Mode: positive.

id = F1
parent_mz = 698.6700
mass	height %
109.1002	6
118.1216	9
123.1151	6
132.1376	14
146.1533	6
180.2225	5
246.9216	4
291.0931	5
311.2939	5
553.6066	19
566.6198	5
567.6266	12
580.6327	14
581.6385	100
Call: Reads as inorganic or metal-containing ion. Confidence 0.80. RT = 4421 s

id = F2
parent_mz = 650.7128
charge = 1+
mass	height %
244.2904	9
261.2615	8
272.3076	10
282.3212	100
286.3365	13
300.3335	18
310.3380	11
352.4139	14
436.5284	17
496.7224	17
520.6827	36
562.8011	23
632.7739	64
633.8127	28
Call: Ion formula C44H92NO+; adduct and structure open. This scan alone may not settle the call. RT = 4435 s

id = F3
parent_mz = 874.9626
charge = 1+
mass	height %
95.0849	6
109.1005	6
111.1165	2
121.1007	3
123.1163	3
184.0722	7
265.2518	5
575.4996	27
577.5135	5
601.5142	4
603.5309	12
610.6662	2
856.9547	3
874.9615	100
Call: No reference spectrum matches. Formula: undetermined. Neutral losses: H2O to 856.9547. Low-mass fragments fit 123.1163 C9H15+, 121.1007 C9H13+, 111.1165 C8H15+, 109.1005 C8H13+, 95.0849 C7H11+. RT = 4437 s

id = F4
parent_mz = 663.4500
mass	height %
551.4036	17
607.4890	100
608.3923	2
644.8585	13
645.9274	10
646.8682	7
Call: Ion formula C42H64O4P+; adduct and structure open. This scan alone may not settle the call. RT = 4439 s

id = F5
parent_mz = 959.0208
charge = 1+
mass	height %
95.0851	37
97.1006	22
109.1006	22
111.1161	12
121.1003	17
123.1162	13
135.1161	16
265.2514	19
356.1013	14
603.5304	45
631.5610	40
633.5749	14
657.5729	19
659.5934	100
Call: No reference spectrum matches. Formula: undetermined. Low-mass fragments fit 135.1161 C10H15+, 123.1162 C9H15+, 121.1003 C9H13+, 111.1161 C8H15+, 109.1006 C8H13+, 97.1006 C7H13+, 95.0851 C7H11+. RT = 4440 s

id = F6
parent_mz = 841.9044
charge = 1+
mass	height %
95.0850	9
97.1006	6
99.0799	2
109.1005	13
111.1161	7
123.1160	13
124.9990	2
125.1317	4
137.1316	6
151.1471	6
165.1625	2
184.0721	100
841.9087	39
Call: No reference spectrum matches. Formula: undetermined. Low-mass fragments fit 151.1471 C11H19+, 137.1316 C10H17+, 123.1160 C9H15+, 111.1161 C8H15+, 109.1005 C8H13+, 97.1006 C7H13+, 95.0850 C7H11+. RT = 4443 s

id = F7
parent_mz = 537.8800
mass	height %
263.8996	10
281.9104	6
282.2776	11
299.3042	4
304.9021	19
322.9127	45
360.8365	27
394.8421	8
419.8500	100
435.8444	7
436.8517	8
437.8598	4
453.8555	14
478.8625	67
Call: Reads as inorganic or metal-containing ion. Confidence 0.80. RT = 4444 s

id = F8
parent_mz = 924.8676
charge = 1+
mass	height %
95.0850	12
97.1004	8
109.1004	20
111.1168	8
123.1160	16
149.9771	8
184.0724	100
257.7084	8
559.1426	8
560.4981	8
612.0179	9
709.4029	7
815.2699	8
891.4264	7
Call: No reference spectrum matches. Formula: undetermined. Low-mass fragments fit 123.1160 C9H15+, 111.1168 C8H15+, 109.1004 C8H13+, 97.1004 C7H13+, 95.0850 C7H11+. RT = 4452 s

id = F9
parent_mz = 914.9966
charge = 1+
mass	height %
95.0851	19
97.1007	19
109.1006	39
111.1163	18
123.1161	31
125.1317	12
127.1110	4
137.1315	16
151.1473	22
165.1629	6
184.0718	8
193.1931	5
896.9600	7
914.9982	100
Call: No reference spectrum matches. Formula: undetermined. Low-mass fragments fit 165.1629 C12H21+, 151.1473 C11H19+, 137.1315 C10H17+, 125.1317 C9H17+, 123.1161 C9H15+, 111.1163 C8H15+, 109.1006 C8H13+, 97.1007 C7H13+, 95.0851 C7H11+. RT = 4453 s

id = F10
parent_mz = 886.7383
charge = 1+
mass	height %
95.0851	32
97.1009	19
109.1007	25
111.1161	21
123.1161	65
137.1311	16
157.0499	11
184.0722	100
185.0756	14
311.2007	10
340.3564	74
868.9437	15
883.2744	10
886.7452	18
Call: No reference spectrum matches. Formula: undetermined. Low-mass fragments fit 137.1311 C10H17+, 123.1161 C9H15+, 111.1161 C8H15+, 109.1007 C8H13+, 97.1009 C7H13+, 95.0851 C7H11+. RT = 4454 s

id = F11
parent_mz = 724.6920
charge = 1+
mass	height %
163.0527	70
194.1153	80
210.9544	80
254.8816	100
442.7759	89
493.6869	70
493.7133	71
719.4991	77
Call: Ion formula probably C49H90NO2+. This scan alone may not settle the call. RT = 4458 s

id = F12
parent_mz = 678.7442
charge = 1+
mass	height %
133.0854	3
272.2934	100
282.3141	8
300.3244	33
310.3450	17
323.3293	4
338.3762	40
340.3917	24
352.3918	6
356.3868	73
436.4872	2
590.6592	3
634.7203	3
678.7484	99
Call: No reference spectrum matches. Candidate ion formulas, none certain: C46H96NO+ (score 0.57, explains 91%). Assuming C46H96NO+: main product ions: 356.3868 C23H50NO+, 352.3918 C24H50N+, 340.3917 C23H50N+, 338.3762 C23H48N+, 310.3450 C21H44N+, 300.3244 C19H42NO+, 282.3141 C19H40N+, 272.2934 C17H38NO+. RT = 4460 s

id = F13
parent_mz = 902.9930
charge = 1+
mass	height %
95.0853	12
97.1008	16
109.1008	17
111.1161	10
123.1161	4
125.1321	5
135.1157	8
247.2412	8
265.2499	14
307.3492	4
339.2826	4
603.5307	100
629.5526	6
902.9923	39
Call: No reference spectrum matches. Formula: undetermined. Low-mass fragments fit 135.1157 C10H15+, 125.1321 C9H17+, 111.1161 C8H15+, 109.1008 C8H13+, 97.1008 C7H13+, 95.0853 C7H11+. RT = 4462 s

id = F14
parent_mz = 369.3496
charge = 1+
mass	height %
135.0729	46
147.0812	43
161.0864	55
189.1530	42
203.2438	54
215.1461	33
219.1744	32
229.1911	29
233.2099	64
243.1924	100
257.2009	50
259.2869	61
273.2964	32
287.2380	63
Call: Ion formula C27H45+; adduct and structure open. This scan alone may not settle the call. Some main peaks are unassigned, so the spectrum may be mixed. RT = 4473 s

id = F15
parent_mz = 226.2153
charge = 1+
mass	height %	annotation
98.0959	1	C6H12N+
100.1116	27	C6H14N+
105.0329	1
111.0911	2
123.1161	6	C9H15+
141.1265	7	C9H17O+ (C5H11N lost)
143.1172	1
150.1267	4
155.1170	1
166.1580	3	C11H20N+ (C3H8O lost)
167.1532	22
169.1324	1
209.1634	1
226.2152	100	C14H28NO+ precursor
Call: Ion formula probably C14H28NO+. This spectrum alone may not be enough to confirm it. Confidence 0.84. RT = 4474 s

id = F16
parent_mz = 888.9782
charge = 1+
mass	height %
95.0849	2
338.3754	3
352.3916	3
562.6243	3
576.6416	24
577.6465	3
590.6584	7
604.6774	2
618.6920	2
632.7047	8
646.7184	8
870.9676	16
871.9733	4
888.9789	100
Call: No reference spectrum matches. Formula: undetermined. Neutral losses: H2O to 870.9676. Low-mass fragments fit 95.0849 C7H11+. RT = 4479 s

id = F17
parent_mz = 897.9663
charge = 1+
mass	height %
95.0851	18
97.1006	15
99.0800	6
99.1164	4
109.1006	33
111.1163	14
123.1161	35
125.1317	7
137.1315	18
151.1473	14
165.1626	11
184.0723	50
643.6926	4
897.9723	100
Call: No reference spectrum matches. Formula: undetermined. Low-mass fragments fit 165.1626 C12H21+, 151.1473 C11H19+, 137.1315 C10H17+, 125.1317 C9H17+, 123.1161 C9H15+, 111.1163 C8H15+, 109.1006 C8H13+, 99.1164 C7H15+, 99.0800 C6H11O+, 97.1006 C7H13+, 95.0851 C7H11+. RT = 4486 s

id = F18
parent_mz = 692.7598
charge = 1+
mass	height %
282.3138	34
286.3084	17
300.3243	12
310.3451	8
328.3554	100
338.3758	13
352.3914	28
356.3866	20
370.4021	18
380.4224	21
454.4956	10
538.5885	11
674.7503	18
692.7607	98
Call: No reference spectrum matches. Candidate ion formulas, none certain: C47H98NO+ (score 0.65, explains 97%). Assuming C47H98NO+: main product ions: 674.7503 C47H96N+, 538.5885 C36H76NO+, 454.4956 C30H64NO+, 380.4224 C26H54N+, 370.4021 C24H52NO+, 356.3866 C23H50NO+, 352.3914 C24H50N+, 338.3758 C23H48N+, 328.3554 C21H46NO+, 310.3451 C21H44N+, 300.3243 C19H42NO+, 286.3084 C18H40NO+, 282.3138 C19H40N+. Neutral losses: H2O to 674.7503. RT = 4491 s

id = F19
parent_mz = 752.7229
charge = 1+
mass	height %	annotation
91.0542	39	C7H7+
93.0697	54	C7H9+
95.0851	99	C7H11+
106.9008	31
107.0849	45	C8H11+
109.1007	82	C8H13+
111.1165	35	C8H15+
121.1003	57	C9H13+
135.1155	53	C10H15+
227.1984	47	C14H27O2+
292.2985	83	C20H38N+
324.0695	32
327.8075	32
363.2873	100
Call: Ion formula probably C51H94NO2+. Confidence 0.73. RT = 4496 s

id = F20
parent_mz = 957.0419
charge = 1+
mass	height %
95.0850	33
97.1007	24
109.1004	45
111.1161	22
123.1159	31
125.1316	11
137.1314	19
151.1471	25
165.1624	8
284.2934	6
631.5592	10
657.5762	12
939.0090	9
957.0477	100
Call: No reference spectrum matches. Formula: undetermined. Low-mass fragments fit 165.1624 C12H21+, 151.1471 C11H19+, 137.1314 C10H17+, 125.1316 C9H17+, 123.1159 C9H15+, 111.1161 C8H15+, 109.1004 C8H13+, 97.1007 C7H13+, 95.0850 C7H11+. RT = 4497 s

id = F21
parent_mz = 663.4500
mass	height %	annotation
97.1007	3
338.3759	11
339.3799	3
356.3864	26
357.3895	4
439.2023	3
495.2626	59	C30H40O4P+
551.3254	100	C34H48O4P+
607.3875	62	C38H56O4P+ (C4H8 lost)
644.7010	2
663.4512	14	C42H64O4P+ precursor
Call: Tentatively Tris(2,4-di-tert-butylphenyl)phosphate, CC(C)(C)c1ccc(OP(=O)(Oc2ccc(C(C)(C)C)cc2C(C)(C)C)Oc2ccc(C(C)(C)C)cc2C(C)(C)C)c(C(C)(C)C)c1 (C42H63O4P, [M+H]+). Confidence 0.65. RT = 4501 s.
Chance of each structure for C42H63O4P [M+H]+: Tris(2,4-di-tert-butylphenyl)phosphate, CC(C)(C)c1ccc(OP(=O)(Oc2ccc(C(C)(C)C)cc2C(C)(C)C)Oc2ccc(C(C)(C)C)cc2C(C)(C)C)c(C(C)(C)C)c1, p=65% | not listed, p=35%

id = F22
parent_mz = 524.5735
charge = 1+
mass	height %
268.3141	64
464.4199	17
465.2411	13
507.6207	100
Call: Ion formula probably C35H74NO+. RT = 4503 s

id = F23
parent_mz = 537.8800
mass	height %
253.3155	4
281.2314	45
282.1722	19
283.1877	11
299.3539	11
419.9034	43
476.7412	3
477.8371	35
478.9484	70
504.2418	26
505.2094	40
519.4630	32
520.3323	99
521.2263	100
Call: Reads as inorganic or metal-containing ion. This scan alone may not settle the call. Confidence 0.77. RT = 4511 s

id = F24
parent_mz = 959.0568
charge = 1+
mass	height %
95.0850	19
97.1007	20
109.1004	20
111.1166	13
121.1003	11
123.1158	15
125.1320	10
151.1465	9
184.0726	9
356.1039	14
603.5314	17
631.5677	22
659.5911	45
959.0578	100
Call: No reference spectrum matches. Formula: undetermined. Low-mass fragments fit 151.1465 C11H19+, 125.1320 C9H17+, 123.1158 C9H15+, 121.1003 C9H13+, 111.1166 C8H15+, 109.1004 C8H13+, 97.1007 C7H13+, 95.0850 C7H11+. RT = 4512 s

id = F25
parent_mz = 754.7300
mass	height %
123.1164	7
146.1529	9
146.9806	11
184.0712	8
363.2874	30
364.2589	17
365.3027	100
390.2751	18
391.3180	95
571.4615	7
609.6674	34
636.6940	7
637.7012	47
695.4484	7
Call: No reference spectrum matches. Formula: undetermined. Low-mass fragments fit 146.1529 C8H20NO+, 123.1164 C9H15+. RT = 4514 s

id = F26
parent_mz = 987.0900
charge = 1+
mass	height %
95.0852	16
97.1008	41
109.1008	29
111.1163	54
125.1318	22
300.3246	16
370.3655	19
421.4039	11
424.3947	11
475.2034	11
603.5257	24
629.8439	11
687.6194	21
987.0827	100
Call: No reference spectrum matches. Formula: undetermined. Low-mass fragments fit 125.1318 C9H17+, 111.1163 C8H15+, 109.1008 C8H13+, 97.1008 C7H13+, 95.0852 C7H11+. RT = 4522 s

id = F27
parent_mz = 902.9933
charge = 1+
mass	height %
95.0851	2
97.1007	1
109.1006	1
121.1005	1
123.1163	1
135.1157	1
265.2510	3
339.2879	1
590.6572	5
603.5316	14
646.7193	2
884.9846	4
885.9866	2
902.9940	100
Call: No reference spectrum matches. Formula: undetermined. Neutral losses: H2O to 884.9846. Low-mass fragments fit 135.1157 C10H15+, 123.1163 C9H15+, 121.1005 C9H13+, 109.1006 C8H13+, 97.1007 C7H13+, 95.0851 C7H11+. RT = 4528 s

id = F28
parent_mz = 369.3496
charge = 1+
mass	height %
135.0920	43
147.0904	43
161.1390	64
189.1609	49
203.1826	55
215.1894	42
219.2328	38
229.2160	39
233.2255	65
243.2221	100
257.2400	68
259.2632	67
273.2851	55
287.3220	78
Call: Ion formula C27H45+; adduct and structure open. This scan alone may not settle the call. Some main peaks are unassigned, so the spectrum may be mixed. RT = 4541 s

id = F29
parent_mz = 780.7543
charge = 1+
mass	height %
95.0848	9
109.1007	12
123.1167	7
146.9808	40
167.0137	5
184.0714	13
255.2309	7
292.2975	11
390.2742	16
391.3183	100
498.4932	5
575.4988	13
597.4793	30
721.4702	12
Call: Ion formula probably C53H98NO2+. This scan alone may not settle the call. Some main peaks are unassigned, so the spectrum may be mixed. RT = 4551 s

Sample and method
Source: Homo sapiens
Mass spectrometer: LTQ Orbitrap Velos
Preparation in this study: MPLEx chloroform/methanol extraction of cells; lipid (organic) phase dried and analysed by reversed-phase LC-MS/MS on LTQ Orbitrap Velos, positive mode, HSS T3 column.
Extract: MPLEx chloroform/methanol, lipid phase
Treatment: icMERS-CoV infection
Material: primary human airway epithelial cells
Method: lipidomics, positive mode, LC-MS/MS, LTQ Orbitrap Velos
Time: 48 h
Dataset: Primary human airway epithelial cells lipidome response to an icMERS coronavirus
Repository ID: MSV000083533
